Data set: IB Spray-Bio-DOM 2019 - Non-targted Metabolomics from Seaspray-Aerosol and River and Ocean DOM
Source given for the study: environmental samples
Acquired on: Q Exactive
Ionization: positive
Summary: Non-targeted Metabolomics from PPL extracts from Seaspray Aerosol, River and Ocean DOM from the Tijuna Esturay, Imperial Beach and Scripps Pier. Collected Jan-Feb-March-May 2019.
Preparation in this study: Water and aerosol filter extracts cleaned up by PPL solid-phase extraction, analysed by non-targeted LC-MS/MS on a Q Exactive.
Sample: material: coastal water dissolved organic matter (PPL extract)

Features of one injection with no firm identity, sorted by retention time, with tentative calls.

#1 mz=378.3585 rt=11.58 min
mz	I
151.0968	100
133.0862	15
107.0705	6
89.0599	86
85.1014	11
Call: Tentatively 2-[2-(2-pentadecoxyethoxy)ethoxy]ethanol, CCCCCCCCCCCCCCCOCCOCCOCCO or a related isomer (C21H44O4, [M+NH4]+). Class: Organooxygen compounds. (p = 0.66).
Fragment ions: 85.1014 C6H13+ | 107.0705 C4H11O3+ | 151.0968 C6H15O4+
Candidates for C21H44O4 [M+NH4]+, with the chance of each: 2-[2-(2-pentadecoxyethoxy)ethoxy]ethanol, CCCCCCCCCCCCCCCOCCOCCOCCO 0.66 | none of these 0.34

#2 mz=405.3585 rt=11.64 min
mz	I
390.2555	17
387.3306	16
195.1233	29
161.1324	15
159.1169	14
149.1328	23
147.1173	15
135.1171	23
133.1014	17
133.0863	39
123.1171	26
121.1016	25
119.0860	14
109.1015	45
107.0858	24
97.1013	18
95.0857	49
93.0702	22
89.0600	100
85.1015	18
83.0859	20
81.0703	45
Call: Tentatively 2-[2-[2-(2-pentadecoxyethoxy)ethoxy]ethoxy]ethanol, CCCCCCCCCCCCCCCOCCOCCOCCOCCO or a related isomer (C23H48O5, [M+H]+). This scan alone may not settle the call. (p = 0.55).
Fragment ions: 81.0703 C6H9+ | 83.0859 C6H11+ | 85.1015 C6H13+ | 93.0702 C7H9+ | 95.0857 C7H11+ | 97.1013 C7H13+ | 107.0858 C8H11+ | 109.1015 C8H13+ | 119.0860 C9H11+ | 121.1016 C9H13+ | 123.1171 C9H15+ | 135.1171 C10H15+ | 147.1173 C11H15+ | 149.1328 C11H17+ | 159.1169 C12H15+ | 161.1324 C12H17+ | 195.1233 C8H19O5+
Candidates for C23H48O5 [M+H]+, with the chance of each: 2-[2-[2-(2-pentadecoxyethoxy)ethoxy]ethoxy]ethanol, CCCCCCCCCCCCCCCOCCOCCOCCOCCO 0.55 | none of these 0.45

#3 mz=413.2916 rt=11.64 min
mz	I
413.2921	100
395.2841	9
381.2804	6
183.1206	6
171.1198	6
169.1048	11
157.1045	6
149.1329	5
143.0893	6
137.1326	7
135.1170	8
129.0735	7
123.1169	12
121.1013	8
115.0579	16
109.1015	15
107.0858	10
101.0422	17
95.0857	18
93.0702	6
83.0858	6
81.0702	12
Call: Fragments with one fitting formula: 149.1329 C11H17+, 137.1326 C10H17+, 135.1170 C10H15+, 123.1169 C9H15+, 121.1013 C9H13+, 109.1015 C8H13+, 107.0858 C8H11+, 95.0857 C7H11+, 93.0702 C7H9+, 83.0858 C6H11+, 81.0702 C6H9+. Formula candidates: C24H45OS2+, score 0.21.

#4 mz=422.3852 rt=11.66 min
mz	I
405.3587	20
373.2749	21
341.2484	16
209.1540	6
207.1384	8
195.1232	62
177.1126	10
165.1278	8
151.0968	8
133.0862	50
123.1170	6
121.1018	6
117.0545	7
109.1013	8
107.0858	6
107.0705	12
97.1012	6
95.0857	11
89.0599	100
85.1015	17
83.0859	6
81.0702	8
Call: Tentatively 2-[2-[2-(2-pentadecoxyethoxy)ethoxy]ethoxy]ethanol, CCCCCCCCCCCCCCCOCCOCCOCCOCCO or a related isomer (C23H48O5, [M+NH4]+). (p = 0.50).
Fragment ions: 81.0702 C6H9+ | 83.0859 C6H11+ | 85.1015 C6H13+ | 95.0857 C7H11+ | 97.1012 C7H13+ | 107.0705 C4H11O3+ | 107.0858 C8H11+ | 109.1013 C8H13+ | 117.0545 C5H9O3+ | 121.1018 C9H13+ | 123.1170 C9H15+ | 151.0968 C6H15O4+ | 165.1278 C11H17O+ | 195.1232 C8H19O5+ | 209.1540 C13H21O2+ | 405.3587 C23H49O5+ (loss of NH3)
Candidates for C23H48O5 [M+NH4]+, with the chance of each: 2-[2-[2-(2-pentadecoxyethoxy)ethoxy]ethoxy]ethanol, CCCCCCCCCCCCCCCOCCOCCOCCOCCO 0.37 | none of these 0.63

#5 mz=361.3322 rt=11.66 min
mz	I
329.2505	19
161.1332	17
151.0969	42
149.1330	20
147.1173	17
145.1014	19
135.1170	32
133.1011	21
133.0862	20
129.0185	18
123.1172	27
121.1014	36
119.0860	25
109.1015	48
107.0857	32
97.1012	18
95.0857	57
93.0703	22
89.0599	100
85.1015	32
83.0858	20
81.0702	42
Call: Ion C21H45O4+, likely [M+H]+ of C21H44O4; structure open. Class: Organooxygen compounds. This scan alone may not settle the call. (p = 0.91).
Fragment ions: 81.0702 C6H9+ | 83.0858 C6H11+ | 85.1015 C6H13+ | 93.0703 C7H9+ | 95.0857 C7H11+ | 97.1012 C7H13+ | 107.0857 C8H11+ | 109.1015 C8H13+ | 119.0860 C9H11+ | 121.1014 C9H13+ | 123.1172 C9H15+ | 135.1170 C10H15+ | 147.1173 C11H15+ | 149.1330 C11H17+ | 151.0969 C6H15O4+ | 161.1332 C12H17+
Candidates for C21H44O4 [M+H]+, with the chance of each: 2-[2-(2-pentadecoxyethoxy)ethoxy]ethanol, CCCCCCCCCCCCCCCOCCOCCOCCO 0.42 | none of these 0.58

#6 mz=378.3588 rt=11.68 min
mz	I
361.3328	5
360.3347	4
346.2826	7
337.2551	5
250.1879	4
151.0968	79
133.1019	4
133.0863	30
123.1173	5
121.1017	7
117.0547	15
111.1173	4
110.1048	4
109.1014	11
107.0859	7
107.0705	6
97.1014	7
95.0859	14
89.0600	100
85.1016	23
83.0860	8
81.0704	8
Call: Tentatively 2-[2-(2-pentadecoxyethoxy)ethoxy]ethanol, CCCCCCCCCCCCCCCOCCOCCOCCO or a related isomer (C21H44O4, [M+NH4]+). (p = 0.61).
Fragment ions: 81.0704 C6H9+ | 83.0860 C6H11+ | 85.1016 C6H13+ | 95.0859 C7H11+ | 97.1014 C7H13+ | 107.0705 C4H11O3+ | 107.0859 C8H11+ | 109.1014 C8H13+ | 111.1173 C8H15+ | 117.0547 C5H9O3+ | 121.1017 C9H13+ | 123.1173 C9H15+ | 151.0968 C6H15O4+ | 361.3328 C21H45O4+ (loss of NH3)
Candidates for C21H44O4 [M+NH4]+, with the chance of each: 2-[2-(2-pentadecoxyethoxy)ethoxy]ethanol, CCCCCCCCCCCCCCCOCCOCCOCCO 0.61 | none of these 0.39

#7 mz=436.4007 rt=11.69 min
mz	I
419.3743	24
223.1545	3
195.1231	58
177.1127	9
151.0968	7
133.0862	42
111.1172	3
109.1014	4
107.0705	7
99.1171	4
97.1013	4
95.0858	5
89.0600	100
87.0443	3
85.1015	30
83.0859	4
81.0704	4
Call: [M+NH4]+ of C24H50O5; probably 2-[2-[2-(2-hexadecoxyethoxy)ethoxy]ethoxy]ethanol, CCCCCCCCCCCCCCCCOCCOCCOCCOCCO or a near isomer. Class: Organooxygen compounds. (p = 0.71).
Fragment ions: 81.0704 C6H9+ | 85.1015 C6H13+ | 95.0858 C7H11+ | 99.1171 C7H15+ | 107.0705 C4H11O3+ | 151.0968 C6H15O4+ | 195.1231 C8H19O5+ | 419.3743 C24H51O5+ (loss of NH3)
Candidates for C24H50O5 [M+NH4]+, with the chance of each: 2-[2-[2-(2-hexadecoxyethoxy)ethoxy]ethoxy]ethanol, CCCCCCCCCCCCCCCCOCCOCCOCCOCCO 0.71 | none of these 0.29

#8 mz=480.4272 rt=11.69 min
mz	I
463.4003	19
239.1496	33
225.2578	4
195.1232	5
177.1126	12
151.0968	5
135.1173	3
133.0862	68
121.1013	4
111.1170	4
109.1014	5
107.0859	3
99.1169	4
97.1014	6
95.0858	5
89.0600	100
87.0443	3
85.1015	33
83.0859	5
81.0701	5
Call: Tentatively 2-[2-[2-[2-(2-hexadecoxyethoxy)ethoxy]ethoxy]ethoxy]ethanol, CCCCCCCCCCCCCCCCOCCOCCOCCOCCOCCO or a related isomer (C26H54O6, [M+NH4]+). Class: Organooxygen compounds. (p = 0.52).
Fragment ions: 81.0701 C6H9+ | 83.0859 C6H11+ | 85.1015 C6H13+ | 95.0858 C7H11+ | 97.1014 C7H13+ | 109.1014 C8H13+ | 151.0968 C6H15O4+ | 195.1232 C8H19O5+ | 225.2578 C16H33+ | 239.1496 C10H23O6+ | 463.4003 C26H55O6+ (loss of NH3)
Candidates for C26H54O6 [M+NH4]+, with the chance of each: 2-[2-[2-[2-(2-hexadecoxyethoxy)ethoxy]ethoxy]ethoxy]ethanol, CCCCCCCCCCCCCCCCOCCOCCOCCOCCOCCO 0.34 | none of these 0.66

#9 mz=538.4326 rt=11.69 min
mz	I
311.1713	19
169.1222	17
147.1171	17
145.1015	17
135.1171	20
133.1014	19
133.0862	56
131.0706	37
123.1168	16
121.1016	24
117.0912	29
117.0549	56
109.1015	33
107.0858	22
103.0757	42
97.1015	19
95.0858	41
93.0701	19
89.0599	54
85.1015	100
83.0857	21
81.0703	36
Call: Tentatively CCCCCCCCCCCCCCCOCCOCCOCCOCCOCCOCC(=O)OC or a related isomer (C28H56O8, [M+NH4]+). Class: Carboxylic acids and derivatives. (p = 0.51).
Fragment ions: 81.0703 C6H9+ | 83.0857 C6H11+ | 85.1015 C6H13+ | 93.0701 C7H9+ | 95.0858 C7H11+ | 97.1015 C7H13+ | 103.0757 C5H11O2+ | 107.0858 C8H11+ | 109.1015 C8H13+ | 117.0549 C5H9O3+ | 117.0912 C6H13O2+ | 121.1016 C9H13+ | 123.1168 C9H15+ | 131.0706 C6H11O3+ | 135.1171 C10H15+ | 145.1015 C11H13+ | 147.1171 C11H15+ | 169.1222 C10H17O2+ | 311.1713 C13H27O8+
Candidates for C28H56O8 [M+NH4]+, with the chance of each: CCCCCCCCCCCCCCCOCCOCCOCCOCCOCCOCC(=O)OC 0.39 | none of these 0.61

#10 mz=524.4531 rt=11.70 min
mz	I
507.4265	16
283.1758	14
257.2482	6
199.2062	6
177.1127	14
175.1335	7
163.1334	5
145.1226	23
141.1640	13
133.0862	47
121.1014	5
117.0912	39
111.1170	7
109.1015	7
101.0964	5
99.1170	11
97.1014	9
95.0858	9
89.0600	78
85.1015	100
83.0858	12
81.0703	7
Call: Tentatively CCCCCCCCCCCCCCCCOCCOCCOCCOCCOCCOCCO or a related isomer (C28H58O7, [M+NH4]+). Class: Organooxygen compounds. (p = 0.51).
Fragment ions: 81.0703 C6H9+ | 83.0858 C6H11+ | 85.1015 C6H13+ | 95.0858 C7H11+ | 97.1014 C7H13+ | 99.1170 C7H15+ | 101.0964 C6H13O+ | 109.1015 C8H13+ | 111.1170 C8H15+ | 117.0912 C6H13O2+ | 121.1014 C9H13+ | 141.1640 C10H21+ | 145.1226 C8H17O2+ | 163.1334 C8H19O3+ | 175.1335 C9H19O3+ | 199.2062 C13H27O+ | 257.2482 C16H33O2+ | 283.1758 C12H27O7+ | 507.4265 C28H59O7+ (loss of NH3)
Candidates for C28H58O7 [M+NH4]+, with the chance of each: CCCCCCCCCCOCC(C)OCC(C)OCC(C)OCC(C)OCC(C)OCC(C)O (in silico) 0.11 | CCCCCCCCCCCCCCCCOCCOCCOCCOCCOCCOCCO 0.05 | CCCCCCCCCCCCCOCC(C)OCC(C)OCC(C)OCCOCCOCCO 0.04 | none of these 0.80

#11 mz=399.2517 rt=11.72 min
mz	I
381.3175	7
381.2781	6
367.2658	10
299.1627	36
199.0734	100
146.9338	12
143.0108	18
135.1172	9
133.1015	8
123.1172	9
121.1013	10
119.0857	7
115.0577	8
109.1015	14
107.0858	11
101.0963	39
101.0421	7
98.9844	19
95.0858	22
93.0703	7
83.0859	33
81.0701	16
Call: Likely Tri(butoxyethyl)phosphate, CCCCOCCOP(=O)(OCCOCCCC)OCCOCCCC (C18H39O7P, [M+H]+). (p = 0.83).
Fragment ions: 81.0701 C6H9+ | 83.0859 C6H11+ | 93.0703 C7H9+ | 95.0858 C7H11+ | 98.9844 H4O4P+ | 101.0963 C6H13O+ from *CCOCCCC | 107.0858 C8H11+ | 109.1015 C8H13+ | 119.0857 C9H11+ | 121.1013 C9H13+ | 123.1172 C9H15+ | 135.1172 C10H15+ | 143.0108 C2H8O5P+ | 199.0734 C6H16O5P+ | 299.1627 C12H28O6P+ from *OP(=O)(OCCOCCCC)OCCOCCCC
Candidates for C18H39O7P [M+H]+, with the chance of each: Tri(butoxyethyl)phosphate, CCCCOCCOP(=O)(OCCOCCCC)OCCOCCCC 0.83 | none of these 0.17

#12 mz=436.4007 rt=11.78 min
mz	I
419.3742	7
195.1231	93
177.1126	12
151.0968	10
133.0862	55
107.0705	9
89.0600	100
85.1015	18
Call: [M+NH4]+ of C24H50O5; probably 2-[2-[2-(2-hexadecoxyethoxy)ethoxy]ethoxy]ethanol, CCCCCCCCCCCCCCCCOCCOCCOCCOCCO or a near isomer. (p = 0.72).
Fragment ions: 85.1015 C6H13+ | 107.0705 C4H11O3+ | 151.0968 C6H15O4+ | 195.1231 C8H19O5+ | 419.3742 C24H51O5+ (loss of NH3)
Candidates for C24H50O5 [M+NH4]+, with the chance of each: 2-[2-[2-(2-hexadecoxyethoxy)ethoxy]ethoxy]ethanol, CCCCCCCCCCCCCCCCOCCOCCOCCOCCO 0.72 | none of these 0.28

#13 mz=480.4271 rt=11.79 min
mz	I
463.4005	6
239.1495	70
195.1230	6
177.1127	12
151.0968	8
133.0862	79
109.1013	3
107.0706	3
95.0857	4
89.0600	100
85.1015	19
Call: Tentatively 2-[2-[2-[2-(2-hexadecoxyethoxy)ethoxy]ethoxy]ethoxy]ethanol, CCCCCCCCCCCCCCCCOCCOCCOCCOCCOCCO or a related isomer (C26H54O6, [M+NH4]+). (p = 0.67).
Fragment ions: 85.1015 C6H13+ | 95.0857 C7H11+ | 151.0968 C6H15O4+ | 195.1230 C8H19O5+ | 239.1495 C10H23O6+ | 463.4005 C26H55O6+ (loss of NH3)
Candidates for C26H54O6 [M+NH4]+, with the chance of each: 2-[2-[2-[2-(2-hexadecoxyethoxy)ethoxy]ethoxy]ethoxy]ethanol, CCCCCCCCCCCCCCCCOCCOCCOCCOCCOCCO 0.67 | none of these 0.33

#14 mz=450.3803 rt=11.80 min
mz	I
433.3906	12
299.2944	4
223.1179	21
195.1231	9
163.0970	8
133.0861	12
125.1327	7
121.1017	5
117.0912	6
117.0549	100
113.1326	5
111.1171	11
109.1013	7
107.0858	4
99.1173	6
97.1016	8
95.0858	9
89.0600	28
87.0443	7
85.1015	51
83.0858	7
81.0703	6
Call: Tentatively methyl 2-[2-[2-(2-pentadecoxyethoxy)ethoxy]ethoxy]acetate, CCCCCCCCCCCCCCCOCCOCCOCCOCC(=O)OC or a related isomer (C24H48O6, [M+NH4]+). This scan alone may not settle the call. (p = 0.65).
Fragment ions: 81.0703 C6H9+ | 83.0858 C6H11+ | 85.1015 C6H13+ | 87.0443 C4H7O2+ | 95.0858 C7H11+ | 97.1016 C7H13+ | 99.1173 C7H15+ | 109.1013 C8H13+ | 111.1171 C8H15+ | 113.1326 C8H17+ | 117.0549 C5H9O3+ | 117.0912 C6H13O2+ | 121.1017 C9H13+ | 125.1327 C9H17+ | 163.0970 C7H15O4+ | 195.1231 C8H19O5+ | 223.1179 C9H19O6+
Candidates for C24H48O6 [M+NH4]+, with the chance of each: methyl 2-[2-[2-(2-pentadecoxyethoxy)ethoxy]ethoxy]acetate, CCCCCCCCCCCCCCCOCCOCCOCCOCC(=O)OC 0.65 | none of these 0.35

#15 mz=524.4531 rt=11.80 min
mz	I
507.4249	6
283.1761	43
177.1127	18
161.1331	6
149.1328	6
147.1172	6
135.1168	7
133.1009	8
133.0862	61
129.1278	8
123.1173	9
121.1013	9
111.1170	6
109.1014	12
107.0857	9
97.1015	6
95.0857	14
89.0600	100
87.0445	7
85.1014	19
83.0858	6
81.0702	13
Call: Tentative composition C28H62NO7+. This scan alone may not settle the call. (p = 0.70).
Fragment ions: 81.0702 C6H9+ | 83.0858 C6H11+ | 85.1014 C6H13+ | 87.0445 C4H7O2+ | 95.0857 C7H11+ | 97.1015 C7H13+ | 107.0857 C8H11+ | 109.1014 C8H13+ | 111.1170 C8H15+ | 121.1013 C9H13+ | 123.1173 C9H15+ | 129.1278 C8H17O+ | 135.1168 C10H15+ | 147.1172 C11H15+ | 149.1328 C11H17+ | 161.1331 C12H17+ | 283.1761 C12H27O7+ | 507.4249 C28H59O7+ (loss of NH3)
Candidates for C28H58O7 [M+NH4]+, with the chance of each: CCCCCCCCCCCCCCCCOCCOCCOCCOCCOCCOCCO 0.30 | none of these 0.70

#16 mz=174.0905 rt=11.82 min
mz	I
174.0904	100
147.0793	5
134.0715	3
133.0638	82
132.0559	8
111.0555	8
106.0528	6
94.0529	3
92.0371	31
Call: Fragments with one fitting formula: 132.0559 C7H6N3+.

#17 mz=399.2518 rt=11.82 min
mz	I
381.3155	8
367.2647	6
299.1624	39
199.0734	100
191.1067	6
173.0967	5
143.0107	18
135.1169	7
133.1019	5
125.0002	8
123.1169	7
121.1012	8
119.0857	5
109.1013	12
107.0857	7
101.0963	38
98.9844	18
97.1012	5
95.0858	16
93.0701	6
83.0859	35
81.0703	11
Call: Likely Tri(butoxyethyl)phosphate, CCCCOCCOP(=O)(OCCOCCCC)OCCOCCCC (C18H39O7P, [M+H]+). (p = 0.86).
Fragment ions: 81.0703 C6H9+ | 83.0859 C6H11+ | 93.0701 C7H9+ | 95.0858 C7H11+ | 97.1012 C7H13+ | 98.9844 H4O4P+ | 101.0963 C6H13O+ from *CCOCCCC | 107.0857 C8H11+ | 109.1013 C8H13+ | 119.0857 C9H11+ | 121.1012 C9H13+ | 123.1169 C9H15+ | 125.0002 C2H6O4P+ | 135.1169 C10H15+ | 143.0107 C2H8O5P+ | 173.0967 C12H13O+ | 191.1067 C12H15O2+ | 199.0734 C6H16O5P+ | 299.1624 C12H28O6P+ from *OP(=O)(OCCOCCCC)OCCOCCCC
Candidates for C18H39O7P [M+H]+, with the chance of each: Tri(butoxyethyl)phosphate, CCCCOCCOP(=O)(OCCOCCCC)OCCOCCCC 0.86 | none of these 0.14

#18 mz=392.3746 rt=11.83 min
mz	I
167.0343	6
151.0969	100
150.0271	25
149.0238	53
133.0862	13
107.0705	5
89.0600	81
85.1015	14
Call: [M+NH4]+ of C22H46O4; probably 2-[2-(2-hexadecoxyethoxy)ethoxy]ethanol, CCCCCCCCCCCCCCCCOCCOCCOCCO or a near isomer. (p = 0.72).
Fragment ions: 85.1015 C6H13+ | 107.0705 C4H11O3+ | 151.0969 C6H15O4+
Candidates for C22H46O4 [M+NH4]+, with the chance of each: 2-[2-(2-hexadecoxyethoxy)ethoxy]ethanol, CCCCCCCCCCCCCCCCOCCOCCOCCO 0.72 | none of these 0.28

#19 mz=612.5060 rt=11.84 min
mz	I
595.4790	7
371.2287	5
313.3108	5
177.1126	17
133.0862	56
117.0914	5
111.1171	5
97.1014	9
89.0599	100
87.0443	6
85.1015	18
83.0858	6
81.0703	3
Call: Tentatively CCCCCCCCCCCCCCCCOCCOCCOCCOCCOCCOCCOCCOCCO or a related isomer (C32H66O9, [M+NH4]+). (p = 0.54).
Fragment ions: 83.0858 C6H11+ | 85.1015 C6H13+ | 87.0443 C4H7O2+ | 97.1014 C7H13+ | 111.1171 C8H15+ | 117.0914 C6H13O2+ | 313.3108 C20H41O2+ | 371.2287 C16H35O9+ | 595.4790 C32H67O9+ (loss of NH3)
Candidates for C32H66O9 [M+NH4]+, with the chance of each: CCCCCCCCCCCCCCCCOCCOCCOCCOCCOCCOCCOCCOCCO 0.54 | none of these 0.46

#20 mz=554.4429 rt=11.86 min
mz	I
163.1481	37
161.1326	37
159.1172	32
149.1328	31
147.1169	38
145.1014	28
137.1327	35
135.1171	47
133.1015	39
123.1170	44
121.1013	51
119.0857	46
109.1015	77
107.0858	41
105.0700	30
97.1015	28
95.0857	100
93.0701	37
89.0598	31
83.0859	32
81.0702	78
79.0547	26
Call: Formula candidates: C32H60NO6+, score 0.88. Top candidate: [M+NH4]+ of C32H56O6. If C32H60NO6+: peaks explained: 163.1481 C12H19+, 161.1326 C12H17+, 159.1172 C12H15+, 149.1328 C11H17+, 147.1169 C11H15+, 145.1014 C11H13+, 137.1327 C10H17+, 135.1171 C10H15+, 123.1170 C9H15+, 121.1013 C9H13+, 119.0857 C9H11+, 109.1015 C8H13+, 107.0858 C8H11+, 105.0700 C8H9+, 97.1015 C7H13+, 95.0857 C7H11+, 93.0701 C7H9+, 83.0859 C6H11+, 81.0702 C6H9+, 79.0547 C6H7+.

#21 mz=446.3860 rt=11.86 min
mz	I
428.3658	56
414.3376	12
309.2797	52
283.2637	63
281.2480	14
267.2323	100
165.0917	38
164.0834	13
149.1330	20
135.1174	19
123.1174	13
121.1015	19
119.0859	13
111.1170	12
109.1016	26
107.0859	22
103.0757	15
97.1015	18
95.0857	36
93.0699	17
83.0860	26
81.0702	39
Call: Tentative composition C25H52NO5+. This ion alone may not settle the call. (p = 0.51).
Fragment ions: 81.0702 C6H9+ | 83.0860 C6H11+ | 93.0699 C7H9+ | 95.0857 C7H11+ | 97.1015 C7H13+ | 103.0757 C5H11O2+ | 107.0859 C8H11+ | 109.1016 C8H13+ | 111.1170 C8H15+ | 119.0859 C9H11+ | 121.1015 C9H13+ | 123.1174 C9H15+ | 135.1174 C10H15+ | 149.1330 C11H17+ | 164.0834 C10H12O2+• | 165.0917 C10H13O2+ | 283.2637 C18H35O2+ (loss of C7H17NO3)

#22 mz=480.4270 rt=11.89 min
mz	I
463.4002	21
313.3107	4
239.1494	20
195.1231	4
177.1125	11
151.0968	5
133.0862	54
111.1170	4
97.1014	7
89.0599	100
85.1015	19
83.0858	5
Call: Tentatively 2-[2-[2-[2-(2-hexadecoxyethoxy)ethoxy]ethoxy]ethoxy]ethanol, CCCCCCCCCCCCCCCCOCCOCCOCCOCCOCCO or a related isomer (C26H54O6, [M+NH4]+). (p = 0.69).
Fragment ions: 83.0858 C6H11+ | 85.1015 C6H13+ | 97.1014 C7H13+ | 151.0968 C6H15O4+ | 239.1494 C10H23O6+ | 463.4002 C26H55O6+ (loss of NH3)
Candidates for C26H54O6 [M+NH4]+, with the chance of each: 2-[2-[2-[2-(2-hexadecoxyethoxy)ethoxy]ethoxy]ethoxy]ethanol, CCCCCCCCCCCCCCCCOCCOCCOCCOCCOCCO 0.69 | none of these 0.31
